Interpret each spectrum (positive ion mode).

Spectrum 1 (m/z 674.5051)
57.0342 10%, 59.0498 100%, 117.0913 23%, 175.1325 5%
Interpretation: [M+NH4]+ of C33H68O12, probably PPG (11), CC(O)COC(C)COC(C)COC(C)COC(C)COC(C)COC(C)COC(C)COC(C)COC(C)COC(C)CO. Likely class: Organooxygen compounds. Eluted at 531 s.
Ranked candidates for C33H68O12 [M+NH4]+: PPG (11), CC(O)COC(C)COC(C)COC(C)COC(C)COC(C)COC(C)COC(C)COC(C)COC(C)COC(C)CO, p=0.86; not listed, p=0.14

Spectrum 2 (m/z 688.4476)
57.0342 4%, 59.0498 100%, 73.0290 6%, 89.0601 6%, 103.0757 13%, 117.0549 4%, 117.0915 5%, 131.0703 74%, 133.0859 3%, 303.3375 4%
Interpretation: C32H66NO14+; most likely C32H62O14 as [M+NH4]+. No structure assigned. Likely class: Carboxylic acids and derivatives. Eluted at 518 s.

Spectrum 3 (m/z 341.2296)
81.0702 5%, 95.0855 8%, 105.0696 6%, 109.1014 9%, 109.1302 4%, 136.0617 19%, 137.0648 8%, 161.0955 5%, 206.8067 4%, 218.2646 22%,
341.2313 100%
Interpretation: Low-mass fragments fit 136.0617 C5H6N5+, 109.1014 C8H13+, 95.0855 C7H11+. Commonly read as 136.0617 (protonated adenine), though other structures fit. No formula scored well. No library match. Eluted at 518 s.

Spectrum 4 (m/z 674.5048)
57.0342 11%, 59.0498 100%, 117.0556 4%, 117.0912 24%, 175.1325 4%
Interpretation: [M+NH4]+ of C33H68O12, probably PPG (11), CC(O)COC(C)COC(C)COC(C)COC(C)COC(C)COC(C)COC(C)COC(C)COC(C)COC(C)CO. Likely class: Organooxygen compounds. Eluted at 525 s.
Ranked candidates for C33H68O12 [M+NH4]+: PPG (11), CC(O)COC(C)COC(C)COC(C)COC(C)COC(C)COC(C)COC(C)COC(C)COC(C)COC(C)CO, p=0.86; not listed, p=0.14

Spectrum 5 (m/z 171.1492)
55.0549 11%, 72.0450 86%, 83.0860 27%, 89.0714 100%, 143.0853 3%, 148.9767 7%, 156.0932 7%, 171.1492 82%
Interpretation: C9H19N2O+; most likely C9H18N2O as [M+H]+. No structure assigned. Eluted at 513 s.
Ranked candidates for C9H18N2O [M+H]+: 3-Cyclohexyl-1,1-dimethylurea, CN(C)C(=O)NC1CCCCC1, p=0.24; not listed, p=0.76

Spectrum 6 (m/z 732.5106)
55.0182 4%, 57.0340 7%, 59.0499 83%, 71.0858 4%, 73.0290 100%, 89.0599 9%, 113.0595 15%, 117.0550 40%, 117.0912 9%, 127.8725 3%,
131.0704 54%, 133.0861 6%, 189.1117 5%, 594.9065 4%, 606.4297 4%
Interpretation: Low-mass fragments fit 131.0704 C6H11O3+, 117.0550 C5H9O3+, 113.0595 C6H9O2+. No formula scored well. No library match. Eluted at 523 s.

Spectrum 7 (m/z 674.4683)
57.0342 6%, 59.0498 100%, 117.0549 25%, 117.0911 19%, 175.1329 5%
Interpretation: Best ion formula, uncertain: C32H68NO13+. Eluted at 515 s.
Ranked candidates for C32H64O13 [M+NH4]+: CC(O)COC(C)COC(C)COC(C)COC(C)COC(C)COC(C)COC(C)COC(C)COC(C)COCC(=O)O (in silico), p=0.13; not listed, p=0.87

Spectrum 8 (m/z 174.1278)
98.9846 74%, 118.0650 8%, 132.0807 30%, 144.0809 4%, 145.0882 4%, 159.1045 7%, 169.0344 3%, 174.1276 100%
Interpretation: Mass differences fit C3H6 to 132.0807, C4H8 to 118.0650. C12H16N+; most likely C12H15N as [M+H]+. No structure assigned. Eluted at 524 s.

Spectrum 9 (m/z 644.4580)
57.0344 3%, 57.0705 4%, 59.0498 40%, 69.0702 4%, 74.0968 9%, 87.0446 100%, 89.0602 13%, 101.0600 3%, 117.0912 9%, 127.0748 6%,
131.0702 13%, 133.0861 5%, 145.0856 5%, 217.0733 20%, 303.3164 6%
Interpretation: Best ion formula, uncertain: C31H66NO12+. Eluted at 514 s.

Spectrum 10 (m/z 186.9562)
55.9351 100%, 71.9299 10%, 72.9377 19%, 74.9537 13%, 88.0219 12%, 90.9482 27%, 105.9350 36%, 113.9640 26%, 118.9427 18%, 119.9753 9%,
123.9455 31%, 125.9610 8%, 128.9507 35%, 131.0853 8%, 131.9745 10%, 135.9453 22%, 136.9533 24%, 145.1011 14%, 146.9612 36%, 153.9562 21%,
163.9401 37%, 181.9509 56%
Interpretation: Likely inorganic or metal-containing ion. Eluted at 516 s.

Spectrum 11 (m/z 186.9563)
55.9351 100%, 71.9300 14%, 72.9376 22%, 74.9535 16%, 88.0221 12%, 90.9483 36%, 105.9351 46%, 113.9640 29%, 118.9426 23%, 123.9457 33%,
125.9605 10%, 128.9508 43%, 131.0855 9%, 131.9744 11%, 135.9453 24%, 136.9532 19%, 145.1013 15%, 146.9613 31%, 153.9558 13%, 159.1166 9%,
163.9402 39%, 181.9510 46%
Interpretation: Likely inorganic or metal-containing ion. Eluted at 523 s.

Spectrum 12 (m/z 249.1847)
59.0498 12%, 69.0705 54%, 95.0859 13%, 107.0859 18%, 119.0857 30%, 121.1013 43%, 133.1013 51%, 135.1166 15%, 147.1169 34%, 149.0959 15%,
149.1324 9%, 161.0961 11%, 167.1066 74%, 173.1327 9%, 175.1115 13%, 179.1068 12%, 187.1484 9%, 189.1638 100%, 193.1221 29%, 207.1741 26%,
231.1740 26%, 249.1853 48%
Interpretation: Mass differences fit H2O to 231.1740, C2H2O to 207.1741, C4H8 to 193.1221, C2H4O2 to 189.1638. C16H25O2+; most likely C16H24O2 as [M+H]+. No structure assigned. Eluted at 519 s.

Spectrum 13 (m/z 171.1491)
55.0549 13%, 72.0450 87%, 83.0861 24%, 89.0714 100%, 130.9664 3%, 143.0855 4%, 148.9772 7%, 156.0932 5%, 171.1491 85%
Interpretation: C9H19N2O+; most likely C9H18N2O as [M+H]+. No structure assigned. Eluted at 519 s.
Ranked candidates for C9H18N2O [M+H]+: 3-Cyclohexyl-1,1-dimethylurea, CN(C)C(=O)NC1CCCCC1, p=0.24; not listed, p=0.76

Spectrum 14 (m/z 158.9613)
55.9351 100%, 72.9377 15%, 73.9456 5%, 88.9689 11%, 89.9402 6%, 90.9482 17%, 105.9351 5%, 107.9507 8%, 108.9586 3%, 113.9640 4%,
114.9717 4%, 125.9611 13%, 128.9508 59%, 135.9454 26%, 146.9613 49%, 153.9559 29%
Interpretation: Likely inorganic or metal-containing ion. Eluted at 514 s.

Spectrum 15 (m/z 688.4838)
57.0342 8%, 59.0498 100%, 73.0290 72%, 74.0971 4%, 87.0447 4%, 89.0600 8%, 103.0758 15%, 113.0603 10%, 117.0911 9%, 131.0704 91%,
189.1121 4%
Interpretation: [M+NH4]+ of C33H66O13; best candidate, uncertain: CC(O)COC(C)COC(C)COC(C)COC(C)COC(C)COC(C)COC(C)COC(C)COC(C)COCCC(=O)O. Eluted at 529 s.
Ranked candidates for C33H66O13 [M+NH4]+: CC(O)COC(C)COC(C)COC(C)COC(C)COC(C)COC(C)COC(C)COC(C)COC(C)COCCC(=O)O, p=0.67; not listed, p=0.33

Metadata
Source given for the study: environmental samples
Instrument: Q Exactive HF
Preparation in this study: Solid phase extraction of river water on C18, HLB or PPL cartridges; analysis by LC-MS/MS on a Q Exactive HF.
Material: river water dissolved organic matter
Extract: PPL solid phase extraction
Study: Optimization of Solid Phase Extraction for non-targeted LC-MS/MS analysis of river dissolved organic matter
